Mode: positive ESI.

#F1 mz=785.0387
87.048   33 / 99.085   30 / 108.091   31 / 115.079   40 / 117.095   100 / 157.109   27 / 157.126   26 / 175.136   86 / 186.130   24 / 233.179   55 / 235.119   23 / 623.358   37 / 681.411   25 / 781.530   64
Unknown. It comes off at 8.6 min.

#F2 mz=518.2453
85.034   14 / 123.048   20 C4H11O2S+ / 144.106   7 / 163.081   5 C7H15O2S+ / 249.187   6 C16H25O2+ / 277.183   46 C17H25O3+ / 278.188   8 / 337.256   5 / 379.214   12 C21H31O6+ / 401.309   4 / 438.287   100 C24H40NO6+ loss of SO3 / 439.291   30 / 440.293   5 / 462.265   4
Likely formula C24H39NO9S ([M+H]+, ion C24H40NO9S+). (p = 0.80). It comes off at 4.8 min.
Chance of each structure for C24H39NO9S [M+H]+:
  C[N+](C)(C)CC(CC(=O)[O-])OC(=O)CCCCCCCCCCc1cc(O)cc(OS(=O)(=O)O)c1 (in silico), p=0.22
  not listed, p=0.78

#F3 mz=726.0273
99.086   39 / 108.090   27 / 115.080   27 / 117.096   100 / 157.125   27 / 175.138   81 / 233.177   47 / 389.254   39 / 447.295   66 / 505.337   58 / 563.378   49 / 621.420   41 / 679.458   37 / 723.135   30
Unknown. It comes off at 9.2 min.

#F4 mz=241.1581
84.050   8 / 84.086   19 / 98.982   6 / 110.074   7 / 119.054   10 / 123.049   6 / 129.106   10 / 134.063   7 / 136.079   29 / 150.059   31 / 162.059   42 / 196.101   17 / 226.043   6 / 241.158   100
Unassigned. It comes off at 0.7 min.

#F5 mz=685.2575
343.169   39 / 344.176   46 C13H30NO7S+ / 418.215   22 / 419.221   17 / 462.205   86 / 463.210   89 / 464.215   52 C24H34NO6S+ / 560.171   58 / 561.176   58 C30H29N2O7S+ / 562.184   28 C29H28N3O9+ / 587.286   100 / 588.292   39 / 591.318   27 / 685.254   24 C33H41N4O10S+ (precursor)
Likely formula C33H40N4O10S ([M+H]+, ion C33H41N4O10S+). Class: Tetrapyrroles and derivatives. (p = 0.85). It comes off at 3.9 min.

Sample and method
Organism: Mus musculus
MS platform: impact
Latitude and longitude as deposited: 32.84 N, 117.26 W
Material: feces
Time: day 21 post-infection
Treatment: Trypanosoma cruzi infection (CL+Luc)
Extract: 50% methanol
Method: LC-MS C18 positive ESI, maXis Impact
Health: Chagas disease (infected)
Infection phase: post
